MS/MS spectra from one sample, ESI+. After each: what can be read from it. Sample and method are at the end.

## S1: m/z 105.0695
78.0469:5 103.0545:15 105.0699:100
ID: Ion formula C8H9+; adduct and structure open. This scan alone may not settle the call. tR 7.5 min.

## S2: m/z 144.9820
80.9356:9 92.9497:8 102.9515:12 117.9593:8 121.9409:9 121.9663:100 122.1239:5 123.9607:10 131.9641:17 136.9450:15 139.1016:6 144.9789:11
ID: Reads as inorganic or metal-containing ion. tR 7.7 min.

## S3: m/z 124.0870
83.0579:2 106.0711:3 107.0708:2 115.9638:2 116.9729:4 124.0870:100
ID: Ion formula C6H10N3+; adduct and structure open. This scan alone may not settle the call. tR 7.8 min.

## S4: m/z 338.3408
83.0832:7 85.1026:6[C6H13+] 86.0596:4[C4H8NO+] 95.0854:8[C7H11+] 97.0989:5 98.1046:4 100.0764:10[C5H10NO+] 109.1028:6 111.0811:7[C7H11O+] 111.1165:13[C8H15+] 114.0883:5 121.1015:9[C9H13+] 123.1167:5[C9H15+] 125.1005:6 125.1355:4 128.1065:10[C7H14NO+] 135.1182:5 151.1438:5 156.1389:6[C9H18NO+] 167.1436:4[C11H19O+] 177.1716:5 181.1580:7[C12H21O+] 184.1714:7 205.1953:5 226.2172:6[C14H28NO+] 303.3063:21[C22H39+ (H2O + NH3 lost)] 321.3092:24 338.3409:100[precursor]
ID: Ion formula C22H44NO+; adduct and structure open. tR 7.8 min.

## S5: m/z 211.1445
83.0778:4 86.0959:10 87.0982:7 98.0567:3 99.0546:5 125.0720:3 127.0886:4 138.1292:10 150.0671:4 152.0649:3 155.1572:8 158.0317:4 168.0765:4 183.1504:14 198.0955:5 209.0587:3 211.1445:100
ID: Ion formula C11H19N2O2+; adduct and structure open. tR 8.0 min.

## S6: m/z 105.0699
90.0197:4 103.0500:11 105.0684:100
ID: Ion formula C8H9+; adduct and structure open. This scan alone may not settle the call. tR 8.0 min.

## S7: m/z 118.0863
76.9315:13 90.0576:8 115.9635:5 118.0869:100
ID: Best ion formula, uncertain: C5H12NO2+. tR 8.2 min.

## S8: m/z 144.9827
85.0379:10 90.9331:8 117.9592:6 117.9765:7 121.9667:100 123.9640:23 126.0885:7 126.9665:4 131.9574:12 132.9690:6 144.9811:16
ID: Reads as inorganic or metal-containing ion. tR 8.3 min.

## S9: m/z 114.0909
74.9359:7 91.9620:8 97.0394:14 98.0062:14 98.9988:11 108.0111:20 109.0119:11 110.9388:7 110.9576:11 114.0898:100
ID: Best ion formula, uncertain: C6H12NO+. tR 8.4 min.

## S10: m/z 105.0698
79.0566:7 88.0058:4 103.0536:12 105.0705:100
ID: Ion formula C8H9+; adduct and structure open. tR 8.5 min.

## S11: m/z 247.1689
80.9564:9 107.9781:6 120.0675:9 120.0818:11[C8H10N+] 124.0870:100[C6H10N3+] 130.9916:7 137.0563:6 149.0859:7 149.0977:6 165.1152:11 182.0038:8 199.9969:6 232.8793:7 237.9110:9
ID: Ion formula C12H19N6+; adduct and structure open. This scan alone may not settle the call. tR 8.6 min.

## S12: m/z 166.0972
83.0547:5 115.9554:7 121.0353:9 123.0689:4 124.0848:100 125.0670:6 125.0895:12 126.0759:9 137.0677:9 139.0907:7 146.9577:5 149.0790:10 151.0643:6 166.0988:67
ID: Best ion formula, uncertain: C8H12N3O+. This scan alone may not settle the call. Some main peaks are unassigned, so the spectrum may be mixed. tR 8.7 min.

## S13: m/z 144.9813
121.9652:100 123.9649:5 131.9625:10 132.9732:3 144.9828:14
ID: Reads as inorganic or metal-containing ion. tR 8.8 min.

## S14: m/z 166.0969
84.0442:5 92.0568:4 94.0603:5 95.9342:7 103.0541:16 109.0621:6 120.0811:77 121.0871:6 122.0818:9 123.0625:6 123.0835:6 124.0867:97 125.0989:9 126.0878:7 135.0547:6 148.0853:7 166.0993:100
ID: Neutral losses: C2H2O to 124.0867. Ranked ion formulas (unconfirmed): C8H12N3O+ (63% of fragment height). Top candidate: [M+H]+ of C8H11N3O. If C8H12N3O+: fragment formulas: 148.0853 C8H10N3+, 135.0547 C7H7N2O+, 124.0867 C6H10N3+, 84.0442 C4H6NO+. tR 9.3 min.

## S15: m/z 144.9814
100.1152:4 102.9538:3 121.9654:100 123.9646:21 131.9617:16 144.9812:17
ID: Reads as inorganic or metal-containing ion. tR 9.3 min.

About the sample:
Organism listed for the study: Escherichia coli
Acquired on: maXis 4G
Material: culture supernatant
Extract: solid-phase extraction, methanol eluate
Medium: tryptic soy broth
Data set: AMG Bloom Attack
